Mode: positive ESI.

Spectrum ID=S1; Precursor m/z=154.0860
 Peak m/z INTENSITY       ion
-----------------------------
  62.8896        10
  98.0960        10 C6H12N+ (C2O2 lost)
 108.0805        49 C7H10N+ (CH2O2 lost)
 136.0757        15 C8H10NO+ (H2O lost)
 154.0862       100 C8H12NO2+ precursor
-> Likely formula C8H11NO2 ([M+H]+, ion C8H12NO2+). Confidence 0.79. It comes off at 1009 s. Collision energy 50.

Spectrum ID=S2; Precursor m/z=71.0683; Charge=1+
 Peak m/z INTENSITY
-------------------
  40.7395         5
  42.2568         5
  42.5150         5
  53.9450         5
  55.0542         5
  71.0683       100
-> The ion is C4H8N+. The selected precursor is its M+1 isotope peak. It comes off at 1009 s. Collision energy 50.

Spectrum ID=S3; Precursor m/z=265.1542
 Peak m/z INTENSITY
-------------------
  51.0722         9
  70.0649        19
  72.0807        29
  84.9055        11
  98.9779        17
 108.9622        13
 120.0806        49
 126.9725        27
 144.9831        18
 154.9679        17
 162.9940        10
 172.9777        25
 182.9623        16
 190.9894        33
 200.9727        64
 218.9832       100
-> Likely formula C14H20N2O3 ([M+H]+, ion C14H21N2O3+). Some main peaks are unassigned, so the spectrum may be mixed. The spectrum may be mixed. It comes off at 1009 s. Collision energy 50.

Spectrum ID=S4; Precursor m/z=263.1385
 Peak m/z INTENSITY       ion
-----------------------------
  70.0650       100  C4H8N+
  86.0962         9 C5H12N+
 102.8879         3
 114.0861         4
 163.0137         4
-> Tentative composition C14H19N2O3+. Confidence 0.52. It comes off at 1010 s. Collision energy 50.

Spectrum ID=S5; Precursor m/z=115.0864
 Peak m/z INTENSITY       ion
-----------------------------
  70.0649       100 C4H8N+ (CH3NO lost)
 115.0862        11 C5H11N2O+ precursor
-> The ion is C5H11N2O+. Class: Carboxylic acids and derivatives. Confidence 1.00. It comes off at 1011 s. Collision energy 50.
Possible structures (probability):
  3-aminopiperidin-2-one, NC1CCCNC1=O as [M+H]+: 27%
  Ornithine, NCCCC(N)C(=O)O as [M+H-H2O]+: 27%
  prolinamide, NC(=O)C1CCCN1 as [M+H]+: 7%
  something else: 39%

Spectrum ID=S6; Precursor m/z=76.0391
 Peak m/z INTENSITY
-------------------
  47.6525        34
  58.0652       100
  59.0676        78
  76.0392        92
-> Tentative composition C2H6NO2+. Some main peaks are unassigned, so the spectrum may be mixed. It comes off at 1011 s. Collision energy 50.

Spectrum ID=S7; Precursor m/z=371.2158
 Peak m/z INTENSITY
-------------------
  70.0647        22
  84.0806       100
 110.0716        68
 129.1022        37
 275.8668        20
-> Small ions: 129.1022 C6H13N2O+, 110.0716 C5H8N3+, 84.0806 C5H10N+, 70.0647 C4H8N+. No confident formula. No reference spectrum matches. It comes off at 1012 s. Collision energy 50.

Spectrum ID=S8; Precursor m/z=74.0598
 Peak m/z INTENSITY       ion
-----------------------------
  46.0651         6 C2H8N+ (CO lost)
  50.8788         3
  53.3494         3
  53.7181         3
  56.0494        91 C3H6N+ (H2O lost)
  57.0334        47 C3H5O+ (NH3 lost)
  74.0599       100 C3H8NO+ precursor
-> Likely formula C3H7NO ([M+H]+, ion C3H8NO+). Confidence 0.89. It comes off at 1013 s. Collision energy 50.
Possible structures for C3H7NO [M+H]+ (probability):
  Aminoacetone, CC(=O)CN: 39%
  Propanamide, CCC(N)=O: 9%
  2-aminoprop-2-en-1-ol, C=C(N)CO: 3%
  something else: 49%

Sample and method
Sample origin: Escherichia coli
MS platform: Thermo Orbitrap Exploris 240
Time: 2 h
Material: culture supernatant
Strain: clinical isolate
Dose: 4x MIC
Data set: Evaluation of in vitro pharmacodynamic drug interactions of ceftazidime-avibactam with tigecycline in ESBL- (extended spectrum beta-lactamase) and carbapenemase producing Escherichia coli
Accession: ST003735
